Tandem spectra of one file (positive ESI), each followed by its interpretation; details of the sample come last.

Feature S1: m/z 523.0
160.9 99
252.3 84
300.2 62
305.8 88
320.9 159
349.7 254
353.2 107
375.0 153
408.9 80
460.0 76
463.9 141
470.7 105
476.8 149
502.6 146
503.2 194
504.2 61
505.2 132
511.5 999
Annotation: Likely inorganic or metal-containing ion. Retention 827 s.

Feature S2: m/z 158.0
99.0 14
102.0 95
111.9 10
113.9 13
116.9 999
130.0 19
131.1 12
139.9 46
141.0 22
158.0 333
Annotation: Likely inorganic or metal-containing ion. Retention 234 s.

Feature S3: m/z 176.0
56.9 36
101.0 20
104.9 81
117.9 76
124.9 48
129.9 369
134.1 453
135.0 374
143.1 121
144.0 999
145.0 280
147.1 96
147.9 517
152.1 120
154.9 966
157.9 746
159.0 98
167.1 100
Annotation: Likely inorganic or metal-containing ion. Retention 826 s.

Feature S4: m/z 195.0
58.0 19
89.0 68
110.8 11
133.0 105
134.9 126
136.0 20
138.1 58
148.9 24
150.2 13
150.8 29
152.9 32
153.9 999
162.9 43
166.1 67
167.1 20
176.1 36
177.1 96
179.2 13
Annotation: Likely inorganic or metal-containing ion. Retention 465 s.

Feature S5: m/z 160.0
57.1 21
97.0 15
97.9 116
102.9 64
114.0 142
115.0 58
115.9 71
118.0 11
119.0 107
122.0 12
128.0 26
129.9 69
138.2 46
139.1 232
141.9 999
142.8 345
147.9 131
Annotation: Likely inorganic or metal-containing ion. Retention 352 s.

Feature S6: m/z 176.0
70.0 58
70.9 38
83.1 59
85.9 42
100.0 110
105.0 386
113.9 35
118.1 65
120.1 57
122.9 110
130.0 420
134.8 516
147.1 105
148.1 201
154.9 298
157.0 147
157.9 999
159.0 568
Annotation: Likely inorganic or metal-containing ion. Retention 400 s.

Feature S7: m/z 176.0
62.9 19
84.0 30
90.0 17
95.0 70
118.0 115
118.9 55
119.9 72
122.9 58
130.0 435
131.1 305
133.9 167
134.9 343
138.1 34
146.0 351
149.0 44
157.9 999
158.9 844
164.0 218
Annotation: Likely inorganic or metal-containing ion. Retention 421 s.

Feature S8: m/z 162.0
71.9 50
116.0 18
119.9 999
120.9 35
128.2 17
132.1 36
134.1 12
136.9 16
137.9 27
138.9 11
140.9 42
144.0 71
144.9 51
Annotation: Likely inorganic or metal-containing ion. Retention 257 s.

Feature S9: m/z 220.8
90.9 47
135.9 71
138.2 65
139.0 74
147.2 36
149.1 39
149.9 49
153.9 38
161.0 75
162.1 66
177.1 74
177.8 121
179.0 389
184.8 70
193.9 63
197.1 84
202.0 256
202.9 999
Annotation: Likely inorganic or metal-containing ion. Retention 489 s.

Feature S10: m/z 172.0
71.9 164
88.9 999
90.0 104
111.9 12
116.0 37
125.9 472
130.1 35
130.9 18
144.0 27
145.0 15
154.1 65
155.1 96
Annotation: Likely inorganic or metal-containing ion. Retention 213 s.

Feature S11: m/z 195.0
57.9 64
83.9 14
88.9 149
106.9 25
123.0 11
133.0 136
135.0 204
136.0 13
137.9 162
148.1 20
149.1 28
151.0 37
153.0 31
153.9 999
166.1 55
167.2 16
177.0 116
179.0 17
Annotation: Likely inorganic or metal-containing ion. Retention 362 s.

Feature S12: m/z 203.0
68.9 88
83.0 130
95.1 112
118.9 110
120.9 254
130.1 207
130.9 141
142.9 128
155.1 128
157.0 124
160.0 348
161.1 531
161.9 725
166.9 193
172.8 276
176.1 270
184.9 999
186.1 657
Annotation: Likely inorganic or metal-containing ion. Retention 326 s.

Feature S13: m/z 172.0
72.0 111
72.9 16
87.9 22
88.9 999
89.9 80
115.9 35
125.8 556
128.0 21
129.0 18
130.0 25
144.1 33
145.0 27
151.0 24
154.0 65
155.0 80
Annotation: Likely inorganic or metal-containing ion. Retention 341 s.

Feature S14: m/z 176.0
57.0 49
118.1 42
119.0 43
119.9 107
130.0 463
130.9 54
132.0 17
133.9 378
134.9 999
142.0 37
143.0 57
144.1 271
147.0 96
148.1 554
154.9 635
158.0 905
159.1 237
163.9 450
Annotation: Likely inorganic or metal-containing ion. Retention 806 s.

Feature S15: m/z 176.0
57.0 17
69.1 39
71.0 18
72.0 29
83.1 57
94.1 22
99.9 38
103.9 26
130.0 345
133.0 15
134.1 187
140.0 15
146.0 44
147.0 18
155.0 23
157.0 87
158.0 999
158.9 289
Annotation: Likely inorganic or metal-containing ion. Retention 318 s.

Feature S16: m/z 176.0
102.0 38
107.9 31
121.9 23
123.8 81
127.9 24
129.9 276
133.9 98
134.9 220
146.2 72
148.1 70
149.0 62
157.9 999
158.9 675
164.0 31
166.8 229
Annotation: Likely inorganic or metal-containing ion. Retention 569 s.

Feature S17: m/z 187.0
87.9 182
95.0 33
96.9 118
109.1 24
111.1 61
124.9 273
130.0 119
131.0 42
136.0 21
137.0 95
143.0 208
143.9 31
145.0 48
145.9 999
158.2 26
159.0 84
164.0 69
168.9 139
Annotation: Likely inorganic or metal-containing ion. Retention 899 s.

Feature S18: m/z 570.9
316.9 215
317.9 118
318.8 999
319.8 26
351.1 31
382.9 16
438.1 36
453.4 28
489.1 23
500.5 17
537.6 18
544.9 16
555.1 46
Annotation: Likely inorganic or metal-containing ion. Retention 1287 s.

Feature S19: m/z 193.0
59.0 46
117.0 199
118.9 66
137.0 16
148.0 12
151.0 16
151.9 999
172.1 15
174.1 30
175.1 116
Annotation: Likely inorganic or metal-containing ion. Retention 493 s.

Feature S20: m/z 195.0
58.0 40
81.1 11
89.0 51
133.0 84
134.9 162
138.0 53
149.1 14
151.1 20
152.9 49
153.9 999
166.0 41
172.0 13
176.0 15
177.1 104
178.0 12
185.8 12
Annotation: Likely inorganic or metal-containing ion. Retention 714 s.

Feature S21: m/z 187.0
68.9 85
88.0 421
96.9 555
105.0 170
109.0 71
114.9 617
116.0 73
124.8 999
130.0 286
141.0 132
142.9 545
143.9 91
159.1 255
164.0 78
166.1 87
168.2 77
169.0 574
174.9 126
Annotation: Likely inorganic or metal-containing ion. Retention 831 s.

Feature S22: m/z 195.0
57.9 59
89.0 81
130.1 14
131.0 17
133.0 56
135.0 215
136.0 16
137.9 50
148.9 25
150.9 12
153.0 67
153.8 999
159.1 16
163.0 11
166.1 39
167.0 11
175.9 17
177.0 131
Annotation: Likely inorganic or metal-containing ion. Retention 737 s.

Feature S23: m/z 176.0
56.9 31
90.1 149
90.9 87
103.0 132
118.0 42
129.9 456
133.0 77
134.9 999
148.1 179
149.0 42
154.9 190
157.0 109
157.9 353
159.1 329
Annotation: Likely inorganic or metal-containing ion. Retention 526 s.

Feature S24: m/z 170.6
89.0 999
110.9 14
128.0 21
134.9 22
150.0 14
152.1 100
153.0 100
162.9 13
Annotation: Likely inorganic or metal-containing ion. Retention 931 s.

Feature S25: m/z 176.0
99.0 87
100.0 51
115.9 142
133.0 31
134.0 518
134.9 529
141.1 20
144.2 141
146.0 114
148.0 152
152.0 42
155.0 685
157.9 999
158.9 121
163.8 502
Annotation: Likely inorganic or metal-containing ion. Retention 631 s.

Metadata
Source given for the study: sea water
MS platform: TSQ Vantage (Thermo Scientific)
Sample metadata: setting: coastal bay, surface water; material: surface seawater; method: reverse phase LC, TSQ Vantage SRM, ESI
Data set: MetaboLights MTBLS293 - GNPS Metabolites from surface seawater collected in Narragansett Bay
